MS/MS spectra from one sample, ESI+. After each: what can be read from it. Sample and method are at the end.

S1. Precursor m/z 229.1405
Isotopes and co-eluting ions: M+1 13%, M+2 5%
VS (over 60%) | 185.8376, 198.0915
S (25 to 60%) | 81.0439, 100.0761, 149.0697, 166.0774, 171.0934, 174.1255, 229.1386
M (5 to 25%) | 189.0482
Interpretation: Low-mass fragments fit 81.0439 C4H5N2+. No formula scored well. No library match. Elutes at 10.8 min. CE 15.

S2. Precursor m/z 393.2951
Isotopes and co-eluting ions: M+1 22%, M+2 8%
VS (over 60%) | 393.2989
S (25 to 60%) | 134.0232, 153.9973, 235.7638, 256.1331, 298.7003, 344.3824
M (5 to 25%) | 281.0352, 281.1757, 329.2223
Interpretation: Ion formula probably C22H42NaO4+. This scan alone may not settle the call. Much of the strong signal is not assigned to this ion. Elutes at 10.2 min. CE 15.

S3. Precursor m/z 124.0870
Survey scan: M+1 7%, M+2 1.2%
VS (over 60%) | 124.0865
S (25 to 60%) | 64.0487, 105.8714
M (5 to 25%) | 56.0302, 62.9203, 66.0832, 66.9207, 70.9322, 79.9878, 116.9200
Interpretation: Ion formula probably C6H10N3+. This scan alone may not settle the call. Much of the strong signal is not assigned to this ion. Elutes at 13.2 min. CE 15.

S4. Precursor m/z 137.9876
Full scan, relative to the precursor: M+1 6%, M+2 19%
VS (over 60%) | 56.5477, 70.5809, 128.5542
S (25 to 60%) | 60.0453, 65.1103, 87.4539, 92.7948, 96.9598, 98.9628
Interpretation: Reads as inorganic or metal-containing ion. This scan alone may not settle the call. Confidence 0.78. Elutes at 13.9 min. CE 15.

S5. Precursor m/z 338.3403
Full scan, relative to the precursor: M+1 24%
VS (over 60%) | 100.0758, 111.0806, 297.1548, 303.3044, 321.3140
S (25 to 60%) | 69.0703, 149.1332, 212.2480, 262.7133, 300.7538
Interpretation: Ion formula probably C22H44NO+. Much of the strong signal is not assigned to this ion. Elutes at 10.2 min. CE 15.

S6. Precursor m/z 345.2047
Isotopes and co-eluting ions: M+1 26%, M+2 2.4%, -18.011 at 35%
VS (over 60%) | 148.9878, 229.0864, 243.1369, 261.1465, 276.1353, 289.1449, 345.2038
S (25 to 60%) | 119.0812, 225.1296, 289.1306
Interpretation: The ion is C21H29O4+. Elutes at 9.0 min. CE 15.

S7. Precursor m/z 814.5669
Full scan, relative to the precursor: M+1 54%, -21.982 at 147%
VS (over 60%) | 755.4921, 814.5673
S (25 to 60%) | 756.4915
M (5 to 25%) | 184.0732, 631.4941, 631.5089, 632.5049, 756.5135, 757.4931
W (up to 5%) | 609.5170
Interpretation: The ion is C46H82NNaO7P+. This scan alone may not settle the call. Elutes at 11.3 min. CE 15.

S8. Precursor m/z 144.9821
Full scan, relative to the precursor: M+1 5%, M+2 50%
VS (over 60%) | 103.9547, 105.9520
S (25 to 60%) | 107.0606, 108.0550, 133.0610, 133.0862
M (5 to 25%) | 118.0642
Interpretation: No formula scored well. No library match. Elutes at 12.0 min. CE 15.

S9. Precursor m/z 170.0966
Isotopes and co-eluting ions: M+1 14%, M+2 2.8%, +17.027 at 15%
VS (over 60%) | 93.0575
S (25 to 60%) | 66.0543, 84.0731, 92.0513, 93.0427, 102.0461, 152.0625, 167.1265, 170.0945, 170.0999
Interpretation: The ion is C12H12N+. This scan alone may not settle the call. Much of the strong signal is not assigned to this ion. Elutes at 12.1 min. CE 15.

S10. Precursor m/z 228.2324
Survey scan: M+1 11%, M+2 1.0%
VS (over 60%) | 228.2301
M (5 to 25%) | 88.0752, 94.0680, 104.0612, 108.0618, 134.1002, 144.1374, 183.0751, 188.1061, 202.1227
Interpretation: Low-mass fragments fit 88.0752 C4H10NO+. No formula scored well. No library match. Elutes at 8.9 min. CE 15.

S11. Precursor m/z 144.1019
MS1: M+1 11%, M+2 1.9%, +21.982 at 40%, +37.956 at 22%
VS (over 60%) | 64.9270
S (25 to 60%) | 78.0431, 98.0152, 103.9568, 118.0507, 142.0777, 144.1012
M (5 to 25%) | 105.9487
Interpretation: Ion formula probably C7H14NO2+. Much of the strong signal is not assigned to this ion. Elutes at 10.1 min. CE 15.

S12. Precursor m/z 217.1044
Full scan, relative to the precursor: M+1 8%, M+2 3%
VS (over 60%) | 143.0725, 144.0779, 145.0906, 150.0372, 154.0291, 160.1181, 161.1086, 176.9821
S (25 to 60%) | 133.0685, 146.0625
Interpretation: No formula scored well. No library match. Elutes at 12.3 min. CE 15.

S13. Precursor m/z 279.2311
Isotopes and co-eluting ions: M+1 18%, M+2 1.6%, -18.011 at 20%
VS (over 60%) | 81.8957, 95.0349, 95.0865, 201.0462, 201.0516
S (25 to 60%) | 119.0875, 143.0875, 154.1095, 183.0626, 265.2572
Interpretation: Low-mass fragments fit 95.0865 C7H11+. No formula scored well. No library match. Elutes at 8.8 min. CE 15.

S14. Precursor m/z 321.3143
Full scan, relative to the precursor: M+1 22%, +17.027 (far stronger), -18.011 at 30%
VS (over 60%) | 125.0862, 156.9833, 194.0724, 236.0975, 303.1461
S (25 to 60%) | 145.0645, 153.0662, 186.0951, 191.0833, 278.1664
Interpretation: Ion formula probably C22H41O+. This ion alone may not settle the call. Much of the strong signal is not assigned to this ion. Elutes at 10.3 min. CE 15.

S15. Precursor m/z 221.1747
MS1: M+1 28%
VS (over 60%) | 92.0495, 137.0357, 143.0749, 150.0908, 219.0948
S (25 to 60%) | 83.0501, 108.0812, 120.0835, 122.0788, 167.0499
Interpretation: Low-mass fragments fit 108.0812 C7H10N+, 92.0495 C6H6N+. No formula scored well. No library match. Elutes at 9.6 min. CE 15.

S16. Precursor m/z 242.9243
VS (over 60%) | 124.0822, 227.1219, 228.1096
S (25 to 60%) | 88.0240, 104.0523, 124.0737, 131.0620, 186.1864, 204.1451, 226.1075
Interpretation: No formula scored well. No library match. Elutes at 12.9 min. CE 15.

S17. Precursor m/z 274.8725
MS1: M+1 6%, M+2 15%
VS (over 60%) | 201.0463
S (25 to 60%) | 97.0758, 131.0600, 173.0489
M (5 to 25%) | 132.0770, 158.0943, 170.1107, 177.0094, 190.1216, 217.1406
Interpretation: No formula scored well. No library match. Elutes at 13.3 min. CE 15.

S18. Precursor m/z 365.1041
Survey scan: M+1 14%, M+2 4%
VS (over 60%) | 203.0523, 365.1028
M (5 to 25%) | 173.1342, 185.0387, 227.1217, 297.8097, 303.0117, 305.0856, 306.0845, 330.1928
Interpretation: Ion formula probably C12H22NaO11+. Elutes at 13.4 min. CE 15.

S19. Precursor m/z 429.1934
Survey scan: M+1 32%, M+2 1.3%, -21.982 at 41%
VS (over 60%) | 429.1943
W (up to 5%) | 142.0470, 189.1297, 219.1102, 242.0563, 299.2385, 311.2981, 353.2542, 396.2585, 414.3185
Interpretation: The ion is C26H31NaO2P+. This ion alone may not settle the call. Elutes at 9.4 min. CE 15.

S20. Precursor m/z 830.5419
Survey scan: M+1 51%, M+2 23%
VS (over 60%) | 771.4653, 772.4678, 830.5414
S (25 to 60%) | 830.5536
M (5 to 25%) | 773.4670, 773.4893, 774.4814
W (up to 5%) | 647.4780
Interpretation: Ion formula probably C46H82KNO7P+. This ion alone may not settle the call. Elutes at 11.3 min. CE 15.

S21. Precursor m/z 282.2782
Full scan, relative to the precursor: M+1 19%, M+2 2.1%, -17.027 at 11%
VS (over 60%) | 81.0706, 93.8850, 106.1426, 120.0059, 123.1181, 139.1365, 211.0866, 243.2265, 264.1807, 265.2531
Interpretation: Ion formula probably C18H36NO+. Much of the strong signal is not assigned to this ion. Elutes at 9.5 min. CE 15.

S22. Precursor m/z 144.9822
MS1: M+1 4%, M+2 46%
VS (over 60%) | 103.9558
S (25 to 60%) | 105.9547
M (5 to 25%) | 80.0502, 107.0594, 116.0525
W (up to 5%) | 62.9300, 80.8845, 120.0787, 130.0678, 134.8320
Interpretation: Reads as inorganic or metal-containing ion. This scan alone may not settle the call. Confidence 0.77. Elutes at 13.2 min. CE 15.

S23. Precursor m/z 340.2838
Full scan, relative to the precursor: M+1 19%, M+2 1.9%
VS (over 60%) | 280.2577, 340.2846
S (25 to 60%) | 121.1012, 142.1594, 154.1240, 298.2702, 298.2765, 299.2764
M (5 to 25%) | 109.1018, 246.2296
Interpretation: Ion formula probably C20H38NO3+. Elutes at 9.1 min. CE 15.

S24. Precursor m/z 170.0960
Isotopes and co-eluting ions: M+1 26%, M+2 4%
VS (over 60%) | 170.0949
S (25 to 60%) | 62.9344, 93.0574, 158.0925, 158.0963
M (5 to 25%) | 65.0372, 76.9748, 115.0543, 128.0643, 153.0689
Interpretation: Ion formula probably C12H12N+. Elutes at 12.5 min. CE 15.

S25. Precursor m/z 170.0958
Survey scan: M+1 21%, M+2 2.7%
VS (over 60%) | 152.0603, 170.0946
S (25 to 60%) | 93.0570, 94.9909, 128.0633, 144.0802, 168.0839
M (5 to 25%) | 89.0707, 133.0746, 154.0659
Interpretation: The ion is C12H12N+. Elutes at 10.8 min. CE 15.

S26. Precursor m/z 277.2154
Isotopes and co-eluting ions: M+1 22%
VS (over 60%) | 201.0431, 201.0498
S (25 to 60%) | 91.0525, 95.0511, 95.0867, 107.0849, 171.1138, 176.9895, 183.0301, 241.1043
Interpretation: Ion formula probably C18H29O2+. Much of the strong signal is not assigned to this ion. Elutes at 8.6 min. CE 15.

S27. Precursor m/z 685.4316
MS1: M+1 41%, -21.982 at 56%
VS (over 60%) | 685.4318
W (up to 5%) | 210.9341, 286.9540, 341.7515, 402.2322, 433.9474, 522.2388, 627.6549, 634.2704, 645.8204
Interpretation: The ion is C42H63NaO4P+. This ion alone may not settle the call. Elutes at 12.4 min. CE 15.

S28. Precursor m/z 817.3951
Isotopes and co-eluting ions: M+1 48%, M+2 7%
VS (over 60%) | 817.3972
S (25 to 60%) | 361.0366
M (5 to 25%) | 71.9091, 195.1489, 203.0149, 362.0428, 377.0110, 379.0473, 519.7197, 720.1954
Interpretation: Tentatively Betavulgaroside IV, CC1(C)CCC2(C(=O)O)CCC3(C)C(=CCC4C5(C)CCC(OC6OC(C(=O)O)C(O)C(OC(OCC(=O)O)C(O)C(=O)O)C6O)C(C)(C)C5CCC43C)C2C1 or a related isomer (C41H62O15, [M+Na]+). Class: Prenol lipids. Confidence 0.68. Elutes at 8.9 min. CE 15.
Chance of each structure for C41H62O15 [M+Na]+: Betavulgaroside IV, CC1(C)CCC2(C(=O)O)CCC3(C)C(=CCC4C5(C)CCC(OC6OC(C(=O)O)C(O)C(OC(OCC(=O)O)C(O)C(=O)O)C6O)C(C)(C)C5CCC43C)C2C1: 0.68; none of these: 0.32
Assigned peaks: 817.3972 C41H62NaO15+ (precursor); 379.0473 C11H16NaO13+; 361.0366 C11H14NaO12+; 203.0149 C5H8NaO7+

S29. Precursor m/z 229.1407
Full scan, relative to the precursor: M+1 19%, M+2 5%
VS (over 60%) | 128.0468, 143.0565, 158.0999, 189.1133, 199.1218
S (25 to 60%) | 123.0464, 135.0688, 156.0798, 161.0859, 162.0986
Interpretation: No formula scored well. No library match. Elutes at 11.6 min. CE 15.

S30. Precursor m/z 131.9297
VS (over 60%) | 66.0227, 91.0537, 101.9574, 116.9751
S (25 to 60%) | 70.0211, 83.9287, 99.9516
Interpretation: Reads as inorganic or metal-containing ion. This scan alone may not settle the call. Confidence 0.77. The spectrum may be mixed. Elutes at 13.6 min. CE 15.

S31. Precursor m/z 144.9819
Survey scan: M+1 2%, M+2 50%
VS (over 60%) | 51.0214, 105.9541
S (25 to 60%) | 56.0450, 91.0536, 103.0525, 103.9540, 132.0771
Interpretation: Ion formula probably C5H2N2NaS+. This scan alone may not settle the call. Much of the strong signal is not assigned to this ion. Elutes at 11.1 min. CE 15.

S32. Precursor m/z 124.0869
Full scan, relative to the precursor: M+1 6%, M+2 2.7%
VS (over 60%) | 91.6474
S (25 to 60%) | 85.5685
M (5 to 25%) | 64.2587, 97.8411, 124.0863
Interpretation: Ion formula probably C6H10N3+. This scan alone may not settle the call. Much of the strong signal is not assigned to this ion. Elutes at 12.4 min. CE 15.

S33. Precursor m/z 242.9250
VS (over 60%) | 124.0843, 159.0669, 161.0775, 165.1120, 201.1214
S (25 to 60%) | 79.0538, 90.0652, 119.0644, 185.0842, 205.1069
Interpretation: No formula scored well. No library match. Elutes at 13.4 min. CE 15.

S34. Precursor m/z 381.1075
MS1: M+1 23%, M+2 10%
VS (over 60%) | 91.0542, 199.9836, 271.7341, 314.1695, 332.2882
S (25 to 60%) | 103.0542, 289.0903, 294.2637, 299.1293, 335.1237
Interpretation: Low-mass fragments fit 103.0542 C8H7+, 91.0542 C7H7+. No formula scored well. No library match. Elutes at 8.6 min. CE 15.

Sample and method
Instrument: Waters SYNAPT G2-S
